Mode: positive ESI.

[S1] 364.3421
"151.097","8071" (C6H15O4+)
"133.087","1372"
"107.071","793" (C4H11O3+)
"89.061","10000"
ID: Tentatively 2-[2-(2-tetradecoxyethoxy)ethoxy]ethanol, CCCCCCCCCCCCCCOCCOCCOCCO or a related isomer (C20H42O4, [M+NH4]+). Retention 769 s.
Ranked candidates for C20H42O4 [M+NH4]+: 0.36 2-[2-(2-tetradecoxyethoxy)ethoxy]ethanol, CCCCCCCCCCCCCCOCCOCCOCCO; 0.64 not listed

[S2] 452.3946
"239.150","6045"
"195.123","470" (C8H19O5+)
"177.113","1025"
"151.097","632" (C6H15O4+)
"133.086","6221"
"107.071","454" (C4H11O3+)
"89.061","10000"
ID: Likely CCCCCCCCCCCCCCOCCOCCOCCOCCOCCO or a close isomer (C24H50O6, [M+NH4]+). Retention 742 s.
Ranked candidates for C24H50O6 [M+NH4]+: 0.75 CCCCCCCCCCCCCCOCCOCCOCCOCCOCCO; 0.25 not listed

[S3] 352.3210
"352.322","1500" (C22H42NO2+ precursor)
"336.299","1537"
"335.295","9238"
"317.285","1471" (C22H37O+ (loss of H2O + NH3))
"307.300","739"
"161.133","858" (C12H17+ (loss of C10H25NO2))
"151.097","807"
"149.133","961" (C11H17+)
"141.128","1171" (C9H17O+)
"137.133","1748" (C10H17+)
"135.117","1312" (C10H15+)
"133.102","655"
"123.118","3657" (C9H15+)
"121.102","1606" (C9H13+)
"111.118","654" (C8H15+)
"109.102","5737" (C8H13+)
"107.086","1257" (C8H11+)
"97.102","1860" (C7H13+)
"95.086","10000" (C7H11+)
"93.071","1367" (C7H9+)
"89.061","1021"
"83.087","2998" (C6H11+)
"81.071","9570" (C6H9+)
"71.087","1647" (C5H11+)
"69.071","3071" (C5H9+)
"67.055","5728" (C5H7+)
"57.071","2263" (C4H9+)
"55.055","1047" (C4H7+)
ID: A weak lead: FA 22:3, C22H38O2, [M+NH4]+. Retention 744 s.

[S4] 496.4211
"283.176","4473" (C12H27O7+)
"239.148","439"
"195.124","435" (C8H19O5+)
"177.113","1938"
"133.087","6519"
"95.086","407" (C7H11+)
"89.061","10000"
"57.071","645" (C4H9+)
ID: Ion C26H58NO7+, likely [M+NH4]+ of C26H54O7; structure open. Retention 777 s.
Ranked candidates for C26H54O7 [M+NH4]+: 0.30 3,6,9,12,15,18-Hexaoxadotriacontan-1-ol, CCCCCCCCCCCCCCOCCOCCOCCOCCOCCOCCO; 0.07 CCCCCCCCCCCCC(C)OCCOCCOCCOCCOCCOCCO (in silico); 0.63 not listed

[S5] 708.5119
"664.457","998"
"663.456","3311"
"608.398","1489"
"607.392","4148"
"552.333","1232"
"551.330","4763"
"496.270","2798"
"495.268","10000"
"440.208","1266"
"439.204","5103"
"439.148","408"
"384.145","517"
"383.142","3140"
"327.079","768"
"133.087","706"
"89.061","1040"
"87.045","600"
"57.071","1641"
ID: By mass alone: 89.061 C4H9O2+, 87.045 C4H7O2+. No formula scored well. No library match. Retention 776 s.

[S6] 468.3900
"283.176","4446" (C12H27O7+ (loss of C12H27N))
"239.149","535"
"177.113","1667"
"133.086","5605"
"89.061","10000"
ID: Ion C24H54NO7+, likely [M+NH4]+ of C24H50O7; structure open. Class: Organooxygen compounds. Retention 774 s.
Ranked candidates for C24H50O7 [M+NH4]+: 0.21 Hexaethylene glycol monododecyl ether, CCCCCCCCCCCCOCCOCCOCCOCCOCCOCCO; 0.05 CCCCCCCCCCC(C)OCCOCCOCCOCCOCCOCCO (in silico); 0.74 not listed

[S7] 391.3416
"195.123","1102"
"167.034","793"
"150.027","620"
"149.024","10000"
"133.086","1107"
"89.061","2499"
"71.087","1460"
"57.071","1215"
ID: Ion formula probably C22H47O5+. Retention 761 s.

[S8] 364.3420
"195.124","445"
"151.097","6968" (C6H15O4+)
"133.087","1588"
"107.071","653" (C4H11O3+)
"89.061","10000"
"85.102","465" (C6H13+)
"71.087","726" (C5H11+)
"57.071","856" (C4H9+)
ID: Tentatively 2-[2-(2-tetradecoxyethoxy)ethoxy]ethanol, CCCCCCCCCCCCCCOCCOCCOCCO or a related isomer (C20H42O4, [M+NH4]+). Retention 749 s.
Ranked candidates for C20H42O4 [M+NH4]+: 0.35 2-[2-(2-tetradecoxyethoxy)ethoxy]ethanol, CCCCCCCCCCCCCCOCCOCCOCCO; 0.65 not listed

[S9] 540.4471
"327.202","2917"
"177.113","1526"
"133.087","6221"
"89.061","10000"
"85.102","575" (C6H13+)
"71.087","773" (C5H11+)
"57.071","776" (C4H9+)
ID: Tentatively CCCCCCCCCCCCCCOCCOCCOCCOCCOCCOCCOCCO or a related isomer (C28H58O8, [M+NH4]+). Class: Organooxygen compounds. Retention 744 s.
Ranked candidates for C28H58O8 [M+NH4]+: 0.36 CCCCCCCCCCCCCCOCCOCCOCCOCCOCCOCCOCCO; 0.64 not listed

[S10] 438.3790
"240.153","536"
"239.150","6064"
"195.123","468" (C8H19O5+)
"177.113","1134"
"151.097","660" (C6H15O4+)
"133.086","6084"
"107.071","488" (C4H11O3+)
"89.061","10000"
ID: Ion C23H52NO6+, likely [M+NH4]+ of C23H48O6; structure open. Retention 785 s.
Ranked candidates for C23H48O6 [M+NH4]+: 0.20 2-[2-[2-[2-(2-tridecoxyethoxy)ethoxy]ethoxy]ethoxy]ethanol, CCCCCCCCCCCCCOCCOCCOCCOCCOCCO; 0.11 CCCCCCCCCCCC(C)OCCOCCOCCOCCOCCO (in silico); 0.69 not listed

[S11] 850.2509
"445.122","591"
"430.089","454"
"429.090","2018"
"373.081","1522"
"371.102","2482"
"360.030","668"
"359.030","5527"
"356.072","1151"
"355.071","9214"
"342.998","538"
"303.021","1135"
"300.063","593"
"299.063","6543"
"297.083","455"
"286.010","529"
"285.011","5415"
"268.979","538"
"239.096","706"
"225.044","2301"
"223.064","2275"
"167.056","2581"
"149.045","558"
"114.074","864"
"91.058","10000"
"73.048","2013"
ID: Reads as siloxane background ion. Retention 790 s.

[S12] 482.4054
"284.180","415"
"283.176","5654"
"239.150","439" (C10H23O6+)
"195.123","421" (C8H19O5+)
"177.113","2109"
"133.086","6162"
"107.071","474" (C4H11O3+)
"89.061","10000"
ID: Ion C25H56NO7+, likely [M+NH4]+ of C25H52O7; structure open. Retention 786 s.
Ranked candidates for C25H52O7 [M+NH4]+: 0.18 CCCCCCCCCCCCCOCCOCCOCCOCCOCCOCCO; 0.08 CCCCCCCCCCCC(C)OCCOCCOCCOCCOCCOCCO (in silico); 0.74 not listed

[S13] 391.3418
"195.123","1473" (C8H19O5+ (loss of C14H28))
"167.034","870"
"150.027","612"
"149.024","10000"
"133.086","1545"
"89.061","4016"
"71.087","1648" (C5H11+)
"57.071","1455" (C4H9+)
ID: Ion formula probably C22H47O5+. Retention 740 s.

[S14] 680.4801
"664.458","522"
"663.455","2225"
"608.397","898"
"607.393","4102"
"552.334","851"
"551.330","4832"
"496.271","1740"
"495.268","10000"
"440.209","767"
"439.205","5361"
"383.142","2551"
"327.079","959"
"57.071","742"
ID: [M+NH4]+ of C42H63O4P, probably Tris(2,4-di-tert-butylphenyl)phosphate, CC(C)(C)c1ccc(OP(=O)(Oc2ccc(C(C)(C)C)cc2C(C)(C)C)Oc2ccc(C(C)(C)C)cc2C(C)(C)C)c(C(C)(C)C)c1. Retention 746 s.

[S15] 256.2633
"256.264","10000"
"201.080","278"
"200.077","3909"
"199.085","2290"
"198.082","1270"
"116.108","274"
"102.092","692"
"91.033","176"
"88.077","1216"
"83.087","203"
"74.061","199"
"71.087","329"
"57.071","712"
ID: Ion formula probably C16H34NO+. The call may need more than this one scan. Retention 745 s.

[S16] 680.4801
"664.460","714"
"663.456","3552"
"608.397","1166"
"607.393","5498" (C38H56O4P+ (loss of C4H11N))
"552.334","815"
"551.331","5737" (C34H48O4P+ (loss of C8H19N))
"496.271","1478"
"495.268","10000" (C30H40O4P+ (loss of C12H27N))
"440.208","824"
"439.205","5781"
"383.142","3015"
"327.079","767" (C18H16O4P+)
"57.071","1022" (C4H9+)
ID: [M+NH4]+ of C42H63O4P, probably Tris(2,4-di-tert-butylphenyl)phosphate, CC(C)(C)c1ccc(OP(=O)(Oc2ccc(C(C)(C)C)cc2C(C)(C)C)Oc2ccc(C(C)(C)C)cc2C(C)(C)C)c(C(C)(C)C)c1. Retention 766 s.
Ranked candidates for C42H63O4P [M+NH4]+: 0.86 Tris(2,4-di-tert-butylphenyl)phosphate, CC(C)(C)c1ccc(OP(=O)(Oc2ccc(C(C)(C)C)cc2C(C)(C)C)Oc2ccc(C(C)(C)C)cc2C(C)(C)C)c(C(C)(C)C)c1; 0.14 not listed

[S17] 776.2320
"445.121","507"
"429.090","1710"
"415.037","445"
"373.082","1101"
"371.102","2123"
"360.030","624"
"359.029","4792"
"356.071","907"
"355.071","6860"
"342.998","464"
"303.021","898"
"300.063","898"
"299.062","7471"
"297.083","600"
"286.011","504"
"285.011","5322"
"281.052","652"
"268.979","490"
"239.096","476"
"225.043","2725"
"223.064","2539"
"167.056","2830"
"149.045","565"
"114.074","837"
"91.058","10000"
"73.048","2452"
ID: Reads as siloxane background ion. Retention 760 s.

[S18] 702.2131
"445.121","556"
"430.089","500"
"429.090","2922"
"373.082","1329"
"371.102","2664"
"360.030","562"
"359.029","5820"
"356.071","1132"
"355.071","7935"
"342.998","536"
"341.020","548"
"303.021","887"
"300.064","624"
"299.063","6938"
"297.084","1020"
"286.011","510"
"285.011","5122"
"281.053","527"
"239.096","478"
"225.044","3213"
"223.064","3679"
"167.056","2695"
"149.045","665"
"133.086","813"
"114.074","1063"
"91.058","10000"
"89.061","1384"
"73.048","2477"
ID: Reads as siloxane background ion. Retention 743 s.

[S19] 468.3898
"284.179","510"
"283.176","4705" (C12H27O7+ (loss of C12H27N))
"239.149","508"
"195.123","401" (C8H19O5+)
"177.113","1449"
"133.087","5845"
"89.061","10000"
"71.087","402" (C5H11+)
"57.071","458" (C4H9+)
ID: Ion C24H54NO7+, likely [M+NH4]+ of C24H50O7; structure open. Retention 753 s.
Ranked candidates for C24H50O7 [M+NH4]+: 0.21 Hexaethylene glycol monododecyl ether, CCCCCCCCCCCCOCCOCCOCCOCCOCCOCCO; 0.05 CCCCCCCCCCC(C)OCCOCCOCCOCCOCCOCCO (in silico); 0.74 not listed

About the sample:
Study design: Interlaboratory comparison of LC-MS/MS analysis of marine dissolved organic matter (PPL solid-phase extracted) and algae extracts. Several labs analysed the same sample set: seawater DOM (M), algae extract (A) and algae-DOM mixtures (A5M, A15M, A45M).
Method: laboratory 12
Run type: blank
Data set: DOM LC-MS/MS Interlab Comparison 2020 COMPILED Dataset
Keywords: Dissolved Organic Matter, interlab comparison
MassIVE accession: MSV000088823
